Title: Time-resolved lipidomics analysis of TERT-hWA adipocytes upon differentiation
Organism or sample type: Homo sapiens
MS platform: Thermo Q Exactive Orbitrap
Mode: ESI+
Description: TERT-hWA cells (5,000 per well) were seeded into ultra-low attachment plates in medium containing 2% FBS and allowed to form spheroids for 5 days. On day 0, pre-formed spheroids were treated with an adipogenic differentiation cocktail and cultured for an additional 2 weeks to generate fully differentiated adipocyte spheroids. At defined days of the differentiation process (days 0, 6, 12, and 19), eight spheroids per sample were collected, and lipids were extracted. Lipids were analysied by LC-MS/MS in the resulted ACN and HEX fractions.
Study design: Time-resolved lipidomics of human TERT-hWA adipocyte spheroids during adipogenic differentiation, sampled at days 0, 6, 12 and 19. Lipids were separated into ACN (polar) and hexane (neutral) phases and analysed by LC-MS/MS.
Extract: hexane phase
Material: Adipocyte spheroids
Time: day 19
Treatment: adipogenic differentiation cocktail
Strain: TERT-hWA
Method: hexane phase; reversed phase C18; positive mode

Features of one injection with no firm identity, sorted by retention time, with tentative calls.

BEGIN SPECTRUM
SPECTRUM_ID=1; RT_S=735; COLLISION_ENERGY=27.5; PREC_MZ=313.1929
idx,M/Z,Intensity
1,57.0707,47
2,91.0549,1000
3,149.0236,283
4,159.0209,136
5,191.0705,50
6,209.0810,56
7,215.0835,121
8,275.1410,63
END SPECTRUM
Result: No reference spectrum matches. Candidate ion formulas, none certain: C17H30O3P+ 0.38. Small ions: 91.0549 C7H7+. Often a marker: 91.0549 (benzyl or tropylium); isomers are possible. The spectrum may be mixed.

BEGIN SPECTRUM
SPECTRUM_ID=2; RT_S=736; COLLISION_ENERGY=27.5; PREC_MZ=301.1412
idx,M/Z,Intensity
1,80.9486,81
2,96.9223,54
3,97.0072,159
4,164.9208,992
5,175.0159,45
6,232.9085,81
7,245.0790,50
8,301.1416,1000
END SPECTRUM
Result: Composition C16H22NaO4+; not identified further. This ion alone may not settle the call.

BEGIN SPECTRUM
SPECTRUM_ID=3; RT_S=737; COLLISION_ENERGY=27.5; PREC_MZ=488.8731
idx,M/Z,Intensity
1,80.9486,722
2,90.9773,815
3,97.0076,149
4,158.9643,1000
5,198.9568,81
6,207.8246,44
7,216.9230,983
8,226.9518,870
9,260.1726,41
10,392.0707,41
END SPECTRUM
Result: Likely inorganic or metal-containing ion.

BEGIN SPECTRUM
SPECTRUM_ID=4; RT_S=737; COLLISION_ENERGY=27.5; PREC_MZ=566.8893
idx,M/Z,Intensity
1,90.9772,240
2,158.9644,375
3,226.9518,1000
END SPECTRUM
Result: Likely inorganic or metal-containing ion.

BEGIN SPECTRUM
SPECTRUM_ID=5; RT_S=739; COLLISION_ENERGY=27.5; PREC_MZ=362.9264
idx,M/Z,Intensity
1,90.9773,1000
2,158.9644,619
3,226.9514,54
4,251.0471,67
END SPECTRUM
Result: Likely salt cluster ion: C5H5O10Na6+.

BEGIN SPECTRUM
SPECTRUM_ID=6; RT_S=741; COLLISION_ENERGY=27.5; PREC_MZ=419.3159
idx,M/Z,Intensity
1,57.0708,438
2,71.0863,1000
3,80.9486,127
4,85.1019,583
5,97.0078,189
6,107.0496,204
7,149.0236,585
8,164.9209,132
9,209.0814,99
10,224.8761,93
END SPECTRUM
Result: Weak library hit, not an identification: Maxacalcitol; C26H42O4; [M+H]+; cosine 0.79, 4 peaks. Candidate ion formulas, none certain: C26H43O4+ 0.86. If right, neutral C26H42O4, [M+H]+. If C26H43O4+: fragments: 209.0814 C11H13O4+, 149.0236 C8H5O3+, 107.0496 C7H7O+, 85.1019 C6H13+, 71.0863 C5H11+, 57.0708 C4H9+.

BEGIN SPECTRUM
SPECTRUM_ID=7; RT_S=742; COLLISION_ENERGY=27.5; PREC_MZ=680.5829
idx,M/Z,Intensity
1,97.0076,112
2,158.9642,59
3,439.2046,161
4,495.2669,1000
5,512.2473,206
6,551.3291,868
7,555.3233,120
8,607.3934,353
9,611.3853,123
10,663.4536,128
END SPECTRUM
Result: Best ion formula, uncertain: C41H78NO6+. Some main peaks are unassigned, so the spectrum may be mixed.

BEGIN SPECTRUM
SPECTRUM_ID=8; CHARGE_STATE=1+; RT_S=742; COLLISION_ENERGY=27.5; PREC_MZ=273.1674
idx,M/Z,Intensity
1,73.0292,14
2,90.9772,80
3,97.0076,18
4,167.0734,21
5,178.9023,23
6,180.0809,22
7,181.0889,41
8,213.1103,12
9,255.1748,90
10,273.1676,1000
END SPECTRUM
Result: Composition C12H26NaO5+; not identified further. This ion alone may not settle the call.

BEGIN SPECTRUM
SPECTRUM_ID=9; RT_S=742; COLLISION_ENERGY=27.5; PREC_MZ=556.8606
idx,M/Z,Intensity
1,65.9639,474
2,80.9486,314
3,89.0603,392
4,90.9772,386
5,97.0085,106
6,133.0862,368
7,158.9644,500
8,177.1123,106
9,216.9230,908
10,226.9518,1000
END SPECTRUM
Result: Likely inorganic or metal-containing ion.

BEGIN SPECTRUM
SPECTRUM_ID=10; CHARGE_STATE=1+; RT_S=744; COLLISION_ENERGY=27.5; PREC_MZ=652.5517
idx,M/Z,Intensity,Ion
1,71.0499,211,C4H7O+
2,81.0706,120,C6H9+
3,83.0862,94,C6H11+
4,95.0861,99,C7H11+
5,97.1017,91,C7H13+
6,121.1016,107,C9H13+
7,135.1171,105,C10H15+
8,237.2216,177,C16H29O+
9,381.3006,1000,C23H41O4+
10,547.4731,265,C35H63O4+
END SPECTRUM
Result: Best ion formula, uncertain: C39H74NO6+.

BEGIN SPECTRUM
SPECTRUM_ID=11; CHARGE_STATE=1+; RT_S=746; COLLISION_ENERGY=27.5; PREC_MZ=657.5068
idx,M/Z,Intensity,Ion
1,71.0499,71,C4H7O+
2,73.0563,51,
3,81.0706,52,C6H9+
4,135.1171,53,C10H15+
5,237.2217,81,C16H29O+
6,381.3006,407,C23H41O4+
7,403.2826,322,C23H40NaO4+
8,547.4732,219,
9,569.4553,161,C35H62NaO4+ loss of C4H8O2
10,657.5076,1000,C39H70NaO6+ (precursor)
END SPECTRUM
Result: Best ion formula, uncertain: C39H70NaO6+.

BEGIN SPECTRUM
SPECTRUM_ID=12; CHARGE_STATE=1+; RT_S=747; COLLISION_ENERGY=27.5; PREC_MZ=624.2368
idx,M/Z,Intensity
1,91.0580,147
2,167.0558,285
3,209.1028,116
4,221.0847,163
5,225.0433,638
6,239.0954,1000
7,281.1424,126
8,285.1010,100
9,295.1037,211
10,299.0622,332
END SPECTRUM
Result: Likely siloxane background ion.

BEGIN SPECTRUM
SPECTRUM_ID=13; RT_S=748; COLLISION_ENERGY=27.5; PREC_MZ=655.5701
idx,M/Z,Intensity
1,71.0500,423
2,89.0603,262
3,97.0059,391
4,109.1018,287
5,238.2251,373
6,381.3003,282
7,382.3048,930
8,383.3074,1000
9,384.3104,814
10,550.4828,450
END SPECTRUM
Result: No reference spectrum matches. No confident formula. Small ions: 109.1018 C8H13+, 89.0603 C4H9O2+. Often a marker: 89.0603 (polyethylene glycol unit); isomers are possible.

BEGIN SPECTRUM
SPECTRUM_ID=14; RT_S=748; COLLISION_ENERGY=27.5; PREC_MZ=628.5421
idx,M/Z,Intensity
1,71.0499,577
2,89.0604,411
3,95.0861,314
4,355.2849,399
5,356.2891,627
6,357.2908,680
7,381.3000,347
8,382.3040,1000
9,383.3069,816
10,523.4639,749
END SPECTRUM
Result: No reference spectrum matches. No confident formula. Small ions: 95.0861 C7H11+, 89.0604 C4H9O2+, 71.0499 C4H7O+. Often a marker: 89.0604 (polyethylene glycol unit); isomers are possible.

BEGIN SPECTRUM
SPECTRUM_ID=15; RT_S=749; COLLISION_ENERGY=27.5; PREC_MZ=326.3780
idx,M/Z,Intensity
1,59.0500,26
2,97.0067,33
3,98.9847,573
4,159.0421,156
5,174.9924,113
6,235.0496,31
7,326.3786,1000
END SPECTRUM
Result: Best ion formula, uncertain: C22H48N+.
